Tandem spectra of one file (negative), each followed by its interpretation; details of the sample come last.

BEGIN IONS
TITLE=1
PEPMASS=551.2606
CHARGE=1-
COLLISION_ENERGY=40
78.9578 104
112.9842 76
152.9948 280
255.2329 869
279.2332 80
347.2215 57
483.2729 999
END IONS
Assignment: Composition C23H45NaO11P-; not identified further. Another ion of the same compound would help confirm this. RT = 9.9 min

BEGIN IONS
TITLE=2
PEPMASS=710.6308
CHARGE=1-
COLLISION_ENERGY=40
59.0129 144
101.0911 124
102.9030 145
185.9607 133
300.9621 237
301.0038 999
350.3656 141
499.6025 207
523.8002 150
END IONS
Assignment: Ion formula probably C43H84NO6-. Another ion of the same compound would help confirm this. RT = 9.9 min

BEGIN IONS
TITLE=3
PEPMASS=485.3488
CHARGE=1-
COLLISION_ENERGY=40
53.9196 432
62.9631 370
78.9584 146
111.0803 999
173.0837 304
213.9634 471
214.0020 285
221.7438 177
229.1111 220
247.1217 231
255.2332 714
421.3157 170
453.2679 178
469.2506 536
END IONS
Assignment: Composition C27H49O7-; not identified further. This scan alone may not settle the call. The spectrum may be mixed. RT = 10.1 min

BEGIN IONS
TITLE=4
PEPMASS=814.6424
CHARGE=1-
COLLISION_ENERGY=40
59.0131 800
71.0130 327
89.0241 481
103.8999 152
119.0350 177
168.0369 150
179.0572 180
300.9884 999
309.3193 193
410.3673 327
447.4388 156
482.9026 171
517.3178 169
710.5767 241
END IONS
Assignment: Ion formula probably C46H88NO10-. RT = 10.0 min

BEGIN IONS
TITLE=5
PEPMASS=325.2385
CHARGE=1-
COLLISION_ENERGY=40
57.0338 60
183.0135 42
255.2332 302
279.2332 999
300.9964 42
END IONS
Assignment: Ion formula probably C19H33O4-. RT = 10.0 min

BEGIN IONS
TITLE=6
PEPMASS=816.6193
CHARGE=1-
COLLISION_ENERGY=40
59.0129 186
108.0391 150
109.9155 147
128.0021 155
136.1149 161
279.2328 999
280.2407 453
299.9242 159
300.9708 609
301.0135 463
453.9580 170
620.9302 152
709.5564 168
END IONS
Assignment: Ion formula probably C45H86NO11-. Another ion of the same compound would help confirm this. The spectrum may be mixed. RT = 10.0 min

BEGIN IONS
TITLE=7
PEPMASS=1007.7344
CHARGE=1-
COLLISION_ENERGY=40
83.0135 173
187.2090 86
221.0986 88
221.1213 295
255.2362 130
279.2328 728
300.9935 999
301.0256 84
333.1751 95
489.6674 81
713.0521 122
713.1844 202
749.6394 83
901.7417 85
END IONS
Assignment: Ion formula probably C58H104O11P-. This scan alone may not settle the call. The spectrum may be mixed. RT = 10.1 min

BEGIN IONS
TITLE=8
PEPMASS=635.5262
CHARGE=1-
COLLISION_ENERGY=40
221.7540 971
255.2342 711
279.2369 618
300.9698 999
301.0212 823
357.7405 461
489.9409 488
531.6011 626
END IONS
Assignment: Ion formula probably C39H71O6-. This scan alone may not settle the call. Much of the strong signal is not assigned to this ion. RT = 10.0 min

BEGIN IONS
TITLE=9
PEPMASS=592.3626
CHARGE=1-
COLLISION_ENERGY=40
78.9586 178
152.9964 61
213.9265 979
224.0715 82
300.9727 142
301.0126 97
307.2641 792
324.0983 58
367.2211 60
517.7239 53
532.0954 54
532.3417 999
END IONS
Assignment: Composition C29H55NO9P-; not identified further. RT = 10.1 min

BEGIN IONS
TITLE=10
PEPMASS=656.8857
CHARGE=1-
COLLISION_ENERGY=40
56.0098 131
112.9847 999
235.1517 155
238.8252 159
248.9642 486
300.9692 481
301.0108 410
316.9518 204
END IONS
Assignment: Likely inorganic or metal-containing ion. Confidence 0.80. RT = 9.9 min

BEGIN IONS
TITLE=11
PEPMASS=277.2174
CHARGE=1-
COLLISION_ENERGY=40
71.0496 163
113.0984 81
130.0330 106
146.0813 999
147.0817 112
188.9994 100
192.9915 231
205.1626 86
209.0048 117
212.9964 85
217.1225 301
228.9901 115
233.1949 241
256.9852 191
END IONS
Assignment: Formula: undetermined. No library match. The spectrum may be mixed. RT = 9.9 min

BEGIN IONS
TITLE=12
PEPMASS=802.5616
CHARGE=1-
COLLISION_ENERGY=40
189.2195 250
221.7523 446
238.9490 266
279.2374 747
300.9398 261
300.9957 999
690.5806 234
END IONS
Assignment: Ion formula probably C43H81NO10P-. RT = 10.1 min

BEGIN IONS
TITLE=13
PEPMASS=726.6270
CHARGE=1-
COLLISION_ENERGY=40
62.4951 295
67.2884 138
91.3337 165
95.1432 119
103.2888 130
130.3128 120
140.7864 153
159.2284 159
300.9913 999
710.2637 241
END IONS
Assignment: Ion formula probably C43H84NO7-. Another ion of the same compound would help confirm this. Much of the strong signal is not assigned to this ion. RT = 9.9 min

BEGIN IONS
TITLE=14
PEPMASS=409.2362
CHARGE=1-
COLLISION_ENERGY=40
78.9578 424 O3P-
96.9683 40 H2O4P-
152.9949 999 C3H6O5P-
409.2364 347 precursor
END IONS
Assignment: Likely the lipid LPA 16:0 (C19H39O7P, [M-H]-). Confidence 0.84. RT = 9.9 min

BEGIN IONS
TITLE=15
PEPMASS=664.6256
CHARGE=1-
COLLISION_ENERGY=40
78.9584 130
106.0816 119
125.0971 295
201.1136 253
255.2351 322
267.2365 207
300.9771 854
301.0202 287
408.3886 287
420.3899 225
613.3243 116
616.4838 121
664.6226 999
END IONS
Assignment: Ion formula probably C42H82NO4-. This scan alone may not settle the call. RT = 9.9 min

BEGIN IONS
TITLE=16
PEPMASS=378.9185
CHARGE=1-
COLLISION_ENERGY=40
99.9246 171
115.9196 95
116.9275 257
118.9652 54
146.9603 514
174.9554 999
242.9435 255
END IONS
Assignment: Likely inorganic or metal-containing ion. Confidence 0.80. RT = 9.9 min

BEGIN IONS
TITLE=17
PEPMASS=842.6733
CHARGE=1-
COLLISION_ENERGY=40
59.0127 999 C2H3O2-
71.0127 382 C3H3O2-
72.9920 67 C2HO3-
89.0232 436 C3H5O3-
101.0241 236 C4H5O3-
113.0244 199 C5H5O3-
119.0351 258 C4H7O4-
171.2000 67
179.0575 190 C9H9NO3-•
301.0026 391
337.3527 232
339.3313 71
438.3946 431
795.9423 71
END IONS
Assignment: C48H92NO10-; most likely C48H93NO10 as [M-H]-. No structure assigned. Confidence 0.76. RT = 10.0 min

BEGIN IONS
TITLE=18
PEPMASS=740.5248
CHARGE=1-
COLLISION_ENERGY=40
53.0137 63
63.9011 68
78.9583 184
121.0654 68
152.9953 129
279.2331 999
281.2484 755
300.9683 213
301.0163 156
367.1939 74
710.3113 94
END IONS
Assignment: Composition C41H75NO8P-; not identified further. RT = 10.0 min

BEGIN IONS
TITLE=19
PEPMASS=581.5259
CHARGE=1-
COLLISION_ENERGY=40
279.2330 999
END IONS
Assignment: Ion formula probably C35H69N2O4-. Another ion of the same compound would help confirm this. The spectrum may be mixed. RT = 10.0 min

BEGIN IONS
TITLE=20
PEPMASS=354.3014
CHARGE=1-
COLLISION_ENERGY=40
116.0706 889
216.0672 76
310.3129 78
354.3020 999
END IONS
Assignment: Candidate ion formulas, none certain: C21H40NO3- (48% of fragment height). The first would be C21H41NO3 as [M-H]-. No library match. RT = 9.9 min

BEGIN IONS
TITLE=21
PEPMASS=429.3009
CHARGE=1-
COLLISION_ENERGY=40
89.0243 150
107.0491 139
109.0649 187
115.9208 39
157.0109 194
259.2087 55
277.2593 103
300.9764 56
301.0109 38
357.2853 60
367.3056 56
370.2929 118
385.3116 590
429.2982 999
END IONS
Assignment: Formula: undetermined. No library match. RT = 10.0 min

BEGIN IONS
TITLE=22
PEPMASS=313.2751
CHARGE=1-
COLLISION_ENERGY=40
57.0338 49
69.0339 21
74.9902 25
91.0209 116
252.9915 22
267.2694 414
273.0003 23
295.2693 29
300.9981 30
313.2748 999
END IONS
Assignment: Composition C19H37O3-; not identified further. RT = 10.1 min

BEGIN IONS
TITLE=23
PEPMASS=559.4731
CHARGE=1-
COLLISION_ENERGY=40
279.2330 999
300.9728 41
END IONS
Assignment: Ion formula probably C36H63O4-. RT = 10.0 min

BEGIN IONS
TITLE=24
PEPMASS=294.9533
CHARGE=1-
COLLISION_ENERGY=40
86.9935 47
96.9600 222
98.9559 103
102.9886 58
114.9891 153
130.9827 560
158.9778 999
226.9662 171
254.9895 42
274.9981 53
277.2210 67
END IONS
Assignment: Likely inorganic or metal-containing ion. Confidence 0.80. RT = 9.9 min

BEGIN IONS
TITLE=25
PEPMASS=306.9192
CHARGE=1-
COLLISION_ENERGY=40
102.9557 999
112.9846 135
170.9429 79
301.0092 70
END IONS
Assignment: Likely inorganic or metal-containing ion. Confidence 0.80. RT = 9.9 min

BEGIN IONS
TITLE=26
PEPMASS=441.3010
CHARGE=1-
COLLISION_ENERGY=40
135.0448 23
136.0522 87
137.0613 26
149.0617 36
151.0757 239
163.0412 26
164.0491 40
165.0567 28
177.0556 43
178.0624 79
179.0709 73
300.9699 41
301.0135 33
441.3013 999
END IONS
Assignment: Formula: undetermined. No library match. RT = 10.0 min

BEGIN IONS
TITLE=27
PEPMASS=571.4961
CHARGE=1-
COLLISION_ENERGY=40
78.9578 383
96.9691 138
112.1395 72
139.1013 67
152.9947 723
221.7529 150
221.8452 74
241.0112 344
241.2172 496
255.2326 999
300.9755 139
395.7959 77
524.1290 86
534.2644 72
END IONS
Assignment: Ion formula probably C34H68ClN2O2-. Another ion of the same compound would help confirm this. The spectrum may be mixed. RT = 9.9 min

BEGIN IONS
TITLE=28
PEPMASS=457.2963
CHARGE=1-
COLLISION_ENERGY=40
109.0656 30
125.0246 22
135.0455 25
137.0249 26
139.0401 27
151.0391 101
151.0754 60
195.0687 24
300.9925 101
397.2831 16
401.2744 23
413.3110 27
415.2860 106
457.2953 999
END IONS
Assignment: Ion formula probably C28H41O5-. RT = 10.0 min

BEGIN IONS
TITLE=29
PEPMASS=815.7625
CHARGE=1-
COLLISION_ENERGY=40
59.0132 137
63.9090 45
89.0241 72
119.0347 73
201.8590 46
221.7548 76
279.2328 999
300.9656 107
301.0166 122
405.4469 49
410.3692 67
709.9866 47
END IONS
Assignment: Formula: undetermined. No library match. RT = 10.0 min

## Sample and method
Sample origin: Triticum aestivum
MS platform: Thermo Q Exactive HF-X Orbitrap
Method: negative polarity, C18
Extract: 80% methanol
Material: grain
Strain: Zhoumai 22
Run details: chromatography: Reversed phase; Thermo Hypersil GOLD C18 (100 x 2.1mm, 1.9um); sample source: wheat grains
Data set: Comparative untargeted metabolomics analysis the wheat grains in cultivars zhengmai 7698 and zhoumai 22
